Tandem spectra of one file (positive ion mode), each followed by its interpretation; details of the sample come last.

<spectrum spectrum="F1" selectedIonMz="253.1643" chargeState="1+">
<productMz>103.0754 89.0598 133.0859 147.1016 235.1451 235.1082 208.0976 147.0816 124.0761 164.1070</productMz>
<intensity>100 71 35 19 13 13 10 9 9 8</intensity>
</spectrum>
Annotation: Low-mass fragments fit 124.0761 C7H10NO+, 89.0598 C4H9O2+. RT 199 s.

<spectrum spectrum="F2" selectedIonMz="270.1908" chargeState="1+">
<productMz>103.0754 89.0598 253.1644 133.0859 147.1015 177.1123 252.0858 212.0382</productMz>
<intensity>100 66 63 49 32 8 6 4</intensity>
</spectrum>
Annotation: Not annotated. RT 200 s.

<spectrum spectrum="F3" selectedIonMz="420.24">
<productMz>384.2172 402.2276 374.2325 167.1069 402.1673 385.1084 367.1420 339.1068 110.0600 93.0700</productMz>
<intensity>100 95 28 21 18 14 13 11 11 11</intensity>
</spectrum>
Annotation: Low-mass fragments fit 93.0700 C7H9+. RT 200 s.

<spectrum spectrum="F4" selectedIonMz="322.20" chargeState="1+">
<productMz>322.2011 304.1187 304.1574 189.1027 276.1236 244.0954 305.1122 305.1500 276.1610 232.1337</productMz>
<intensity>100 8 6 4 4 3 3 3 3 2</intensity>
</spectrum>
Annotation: Unassigned. RT 203 s.

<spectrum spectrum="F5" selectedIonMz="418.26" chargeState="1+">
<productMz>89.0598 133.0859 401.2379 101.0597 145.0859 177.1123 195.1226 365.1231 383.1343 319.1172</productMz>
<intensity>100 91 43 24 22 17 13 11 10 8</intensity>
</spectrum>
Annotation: Low-mass fragments fit 89.0598 C4H9O2+. RT 204 s.

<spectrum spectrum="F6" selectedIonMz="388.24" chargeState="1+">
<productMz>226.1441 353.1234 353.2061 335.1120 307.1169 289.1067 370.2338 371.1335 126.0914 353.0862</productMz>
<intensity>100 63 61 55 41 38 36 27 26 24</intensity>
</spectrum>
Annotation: No confident match or formula. RT 207 s.

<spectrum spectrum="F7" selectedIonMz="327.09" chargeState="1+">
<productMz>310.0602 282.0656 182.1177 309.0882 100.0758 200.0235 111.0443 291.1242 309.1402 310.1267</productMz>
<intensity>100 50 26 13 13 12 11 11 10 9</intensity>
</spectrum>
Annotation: Low-mass fragments fit 111.0443 C6H7O2+. RT 209 s.

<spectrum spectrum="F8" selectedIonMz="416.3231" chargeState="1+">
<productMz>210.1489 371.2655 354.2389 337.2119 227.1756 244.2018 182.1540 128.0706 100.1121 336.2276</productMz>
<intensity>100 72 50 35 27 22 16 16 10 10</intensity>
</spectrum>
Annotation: Low-mass fragments fit 100.1121 C6H14N+. RT 210 s.

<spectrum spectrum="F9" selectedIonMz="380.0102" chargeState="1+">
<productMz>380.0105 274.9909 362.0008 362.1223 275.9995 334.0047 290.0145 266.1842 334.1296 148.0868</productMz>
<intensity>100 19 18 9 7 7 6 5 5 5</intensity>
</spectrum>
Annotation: Low-mass fragments fit 148.0868 C8H10N3+. RT 210 s.

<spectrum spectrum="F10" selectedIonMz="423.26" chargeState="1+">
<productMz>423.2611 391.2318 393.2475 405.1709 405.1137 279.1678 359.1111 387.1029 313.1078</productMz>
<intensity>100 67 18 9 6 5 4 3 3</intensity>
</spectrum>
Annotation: No confident match or formula. RT 210 s.

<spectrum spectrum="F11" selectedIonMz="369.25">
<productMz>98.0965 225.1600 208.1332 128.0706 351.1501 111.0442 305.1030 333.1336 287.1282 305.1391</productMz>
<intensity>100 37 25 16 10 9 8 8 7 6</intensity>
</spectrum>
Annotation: Low-mass fragments fit 98.0965 C6H12N+. RT 211 s.

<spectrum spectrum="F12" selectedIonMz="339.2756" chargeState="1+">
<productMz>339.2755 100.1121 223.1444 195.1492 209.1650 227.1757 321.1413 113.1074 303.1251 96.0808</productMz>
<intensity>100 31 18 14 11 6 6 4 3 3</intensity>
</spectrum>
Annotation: Low-mass fragments fit 113.1074 C6H13N2+, 100.1121 C6H14N+, 96.0808 C6H10N+. RT 212 s.

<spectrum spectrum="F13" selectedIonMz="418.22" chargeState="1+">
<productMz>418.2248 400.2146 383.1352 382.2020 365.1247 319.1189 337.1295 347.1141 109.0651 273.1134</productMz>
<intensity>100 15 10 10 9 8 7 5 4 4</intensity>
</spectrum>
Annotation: Low-mass fragments fit 109.0651 C7H9O+. RT 217 s.

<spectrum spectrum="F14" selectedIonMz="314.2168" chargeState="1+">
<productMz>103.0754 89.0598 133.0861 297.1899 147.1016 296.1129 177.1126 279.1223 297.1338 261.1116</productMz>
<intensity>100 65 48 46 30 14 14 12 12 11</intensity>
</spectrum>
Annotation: Low-mass fragments fit 89.0598 C4H9O2+. RT 223 s.

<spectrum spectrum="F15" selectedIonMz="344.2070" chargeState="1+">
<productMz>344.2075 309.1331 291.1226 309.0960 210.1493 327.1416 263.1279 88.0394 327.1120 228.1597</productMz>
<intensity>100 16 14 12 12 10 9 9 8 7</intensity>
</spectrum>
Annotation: Reads as calcium adduct ion (CaC12H33N4O3Na+). Confidence 0.71. RT 224 s.

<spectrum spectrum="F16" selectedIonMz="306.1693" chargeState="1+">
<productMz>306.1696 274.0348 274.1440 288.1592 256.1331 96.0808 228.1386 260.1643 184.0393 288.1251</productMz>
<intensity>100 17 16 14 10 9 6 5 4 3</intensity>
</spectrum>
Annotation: Low-mass fragments fit 96.0808 C6H10N+. RT 225 s.

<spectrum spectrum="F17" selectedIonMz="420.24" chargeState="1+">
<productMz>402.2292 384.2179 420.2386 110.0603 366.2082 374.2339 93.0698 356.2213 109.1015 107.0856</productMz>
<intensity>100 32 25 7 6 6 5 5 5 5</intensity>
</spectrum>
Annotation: Low-mass fragments fit 110.0603 C6H8NO+. RT 226 s.

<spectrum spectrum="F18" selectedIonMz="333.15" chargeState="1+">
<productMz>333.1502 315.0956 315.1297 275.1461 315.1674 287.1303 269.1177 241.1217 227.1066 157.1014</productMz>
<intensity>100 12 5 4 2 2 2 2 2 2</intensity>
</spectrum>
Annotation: Low-mass fragments fit 157.1014 C12H13+. RT 229 s.

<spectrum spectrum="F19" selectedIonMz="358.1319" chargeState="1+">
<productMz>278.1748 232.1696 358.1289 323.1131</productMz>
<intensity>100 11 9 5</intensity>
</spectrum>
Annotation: Unassigned. RT 230 s.

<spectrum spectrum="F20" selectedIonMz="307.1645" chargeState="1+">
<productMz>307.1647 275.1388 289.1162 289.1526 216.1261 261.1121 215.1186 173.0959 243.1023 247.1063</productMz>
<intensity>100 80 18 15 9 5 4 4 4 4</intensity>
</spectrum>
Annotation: Not annotated. RT 231 s.

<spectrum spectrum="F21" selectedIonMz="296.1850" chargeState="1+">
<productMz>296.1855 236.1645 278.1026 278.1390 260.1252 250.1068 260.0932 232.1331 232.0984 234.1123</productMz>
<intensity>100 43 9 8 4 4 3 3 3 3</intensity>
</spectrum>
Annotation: Unknown. RT 235 s.

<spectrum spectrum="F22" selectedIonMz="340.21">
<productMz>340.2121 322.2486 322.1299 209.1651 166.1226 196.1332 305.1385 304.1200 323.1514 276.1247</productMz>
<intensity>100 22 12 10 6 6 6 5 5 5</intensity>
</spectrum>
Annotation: Not annotated. RT 236 s.

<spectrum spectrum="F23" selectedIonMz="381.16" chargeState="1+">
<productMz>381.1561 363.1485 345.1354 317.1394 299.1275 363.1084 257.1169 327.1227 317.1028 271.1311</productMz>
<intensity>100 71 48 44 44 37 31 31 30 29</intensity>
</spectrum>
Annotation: Not annotated. RT 239 s.

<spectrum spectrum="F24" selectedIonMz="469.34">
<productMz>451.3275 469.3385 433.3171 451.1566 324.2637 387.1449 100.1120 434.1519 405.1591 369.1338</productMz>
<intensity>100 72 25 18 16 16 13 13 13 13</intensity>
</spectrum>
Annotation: Low-mass fragments fit 100.1120 C6H14N+. RT 239 s.

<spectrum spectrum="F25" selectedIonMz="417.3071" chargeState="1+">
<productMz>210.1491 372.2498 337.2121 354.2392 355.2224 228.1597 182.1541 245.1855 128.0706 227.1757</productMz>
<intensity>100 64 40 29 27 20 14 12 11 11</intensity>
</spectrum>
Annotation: Unknown. RT 242 s.

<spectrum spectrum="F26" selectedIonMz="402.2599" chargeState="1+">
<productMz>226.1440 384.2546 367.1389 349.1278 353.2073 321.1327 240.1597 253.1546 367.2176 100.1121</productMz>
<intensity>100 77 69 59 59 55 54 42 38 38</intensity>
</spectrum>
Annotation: Low-mass fragments fit 100.1121 C6H14N+. RT 246 s.

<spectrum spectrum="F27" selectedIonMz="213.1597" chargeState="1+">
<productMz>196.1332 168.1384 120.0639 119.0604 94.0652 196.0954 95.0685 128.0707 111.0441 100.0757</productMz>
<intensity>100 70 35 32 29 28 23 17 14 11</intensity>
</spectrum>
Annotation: Low-mass fragments fit 94.0652 C6H8N+. RT 246 s.

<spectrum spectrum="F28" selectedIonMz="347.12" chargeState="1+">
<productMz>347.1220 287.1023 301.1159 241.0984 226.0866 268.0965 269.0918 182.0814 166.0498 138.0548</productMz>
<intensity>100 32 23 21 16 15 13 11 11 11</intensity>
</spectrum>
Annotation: Reads as calcium adduct ion (CaC17H24N2OCl+). Confidence 0.57. RT 253 s.

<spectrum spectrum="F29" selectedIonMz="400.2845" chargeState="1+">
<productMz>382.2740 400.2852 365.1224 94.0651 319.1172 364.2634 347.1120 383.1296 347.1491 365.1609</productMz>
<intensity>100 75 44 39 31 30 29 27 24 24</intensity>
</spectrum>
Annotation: Low-mass fragments fit 94.0651 C6H8N+. RT 254 s.

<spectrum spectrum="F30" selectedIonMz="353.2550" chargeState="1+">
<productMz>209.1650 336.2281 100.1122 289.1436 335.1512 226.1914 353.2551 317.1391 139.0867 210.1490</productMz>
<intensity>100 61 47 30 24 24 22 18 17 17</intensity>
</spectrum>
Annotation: Low-mass fragments fit 100.1122 C6H14N+. RT 258 s.

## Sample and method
Source given for the study: environmental samples
Mass spectrometer: Q Exactive
Study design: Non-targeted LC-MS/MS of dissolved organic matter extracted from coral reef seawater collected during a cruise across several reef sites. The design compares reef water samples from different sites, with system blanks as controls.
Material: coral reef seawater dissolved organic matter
Extract: PPL solid phase extraction
Setting: coral reef
Dataset: Coral Reef DOM - HRAMP
Accession: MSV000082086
